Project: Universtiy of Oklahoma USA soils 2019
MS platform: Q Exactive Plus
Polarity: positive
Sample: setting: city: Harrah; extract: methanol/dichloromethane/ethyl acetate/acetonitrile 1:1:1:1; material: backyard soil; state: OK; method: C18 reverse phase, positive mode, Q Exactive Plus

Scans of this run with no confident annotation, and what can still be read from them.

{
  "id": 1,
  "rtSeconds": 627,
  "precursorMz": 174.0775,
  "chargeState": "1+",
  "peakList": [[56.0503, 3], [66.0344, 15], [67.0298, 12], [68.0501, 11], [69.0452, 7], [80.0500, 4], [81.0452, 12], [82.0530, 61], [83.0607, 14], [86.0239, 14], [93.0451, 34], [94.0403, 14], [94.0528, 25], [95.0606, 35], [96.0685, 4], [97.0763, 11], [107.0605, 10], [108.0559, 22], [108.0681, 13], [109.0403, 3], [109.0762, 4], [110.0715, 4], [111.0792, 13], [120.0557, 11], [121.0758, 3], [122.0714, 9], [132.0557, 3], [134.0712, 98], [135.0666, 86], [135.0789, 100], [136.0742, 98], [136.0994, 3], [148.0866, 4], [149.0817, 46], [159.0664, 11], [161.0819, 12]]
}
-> By mass alone: 107.0605 C6H7N2+, 97.0763 C5H9N2+, 95.0606 C5H7N2+, 86.0239 C3H4NO2+, 68.0501 C4H6N+, 67.0298 C3H3N2+, 66.0344 C4H4N+.

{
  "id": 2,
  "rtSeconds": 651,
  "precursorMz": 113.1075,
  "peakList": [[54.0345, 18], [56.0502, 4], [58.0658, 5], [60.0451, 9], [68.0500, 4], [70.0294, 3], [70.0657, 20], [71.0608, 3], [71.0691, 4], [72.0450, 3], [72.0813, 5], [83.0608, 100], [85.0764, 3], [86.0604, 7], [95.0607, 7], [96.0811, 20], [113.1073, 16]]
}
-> Likely formula C6H12N2 ([M+H]+, ion C6H13N2+).
Peaks:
- 54.0345 C3H4N+ (loss of C3H9N)
- 56.0502 C3H6N+ (loss of C3H7N)
- 58.0658 C3H8N+ (loss of C3H5N)
- 70.0657 C4H8N+ (loss of C2H5N)
- 72.0813 C4H10N+ (loss of C2H3N)
- 83.0608 C4H7N2+ (loss of C2H6)
- 96.0811 C6H10N+ (loss of NH3)
- 113.1073 precursor

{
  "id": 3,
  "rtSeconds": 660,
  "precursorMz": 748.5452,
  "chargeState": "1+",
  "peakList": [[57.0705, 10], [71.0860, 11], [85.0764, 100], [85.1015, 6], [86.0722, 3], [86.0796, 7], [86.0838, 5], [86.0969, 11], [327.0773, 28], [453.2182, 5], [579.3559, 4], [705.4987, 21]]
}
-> By mass alone: 86.0969 C5H12N+, 85.1015 C6H13+, 85.0764 C4H9N2+, 71.0860 C5H11+, 57.0705 C4H9+.

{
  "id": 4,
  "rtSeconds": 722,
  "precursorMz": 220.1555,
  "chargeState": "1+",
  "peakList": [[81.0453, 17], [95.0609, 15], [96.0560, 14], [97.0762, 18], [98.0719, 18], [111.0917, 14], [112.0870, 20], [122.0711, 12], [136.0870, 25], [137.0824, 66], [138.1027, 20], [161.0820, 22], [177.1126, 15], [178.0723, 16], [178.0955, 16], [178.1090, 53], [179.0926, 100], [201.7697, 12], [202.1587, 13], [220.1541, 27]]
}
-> Tentative composition C11H18N5+.
Peaks:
- 81.0453 C4H5N2+ (loss of C7H13N3)
- 95.0609 C5H7N2+ (loss of C6H11N3)
- 96.0560 C4H6N3+ (loss of C7H12N2)
- 97.0762 C5H9N2+ (loss of C6H9N3)
- 98.0719 C4H8N3+ (loss of C7H10N2)
- 111.0917 C6H11N2+ (loss of C5H7N3)
- 112.0870 C5H10N3+ (loss of C6H8N2)
- 122.0711 C6H8N3+ (loss of C5H10N2)
- 136.0870 C7H10N3+ (loss of C4H8N2)
- 137.0824 C6H9N4+ (loss of C5H9N)
- 138.1027 C7H12N3+ (loss of C4H6N2)
- 161.0820 C8H9N4+ (loss of C3H9N)
- 178.1090 C8H12N5+ (loss of C3H6)
- 220.1541 precursor
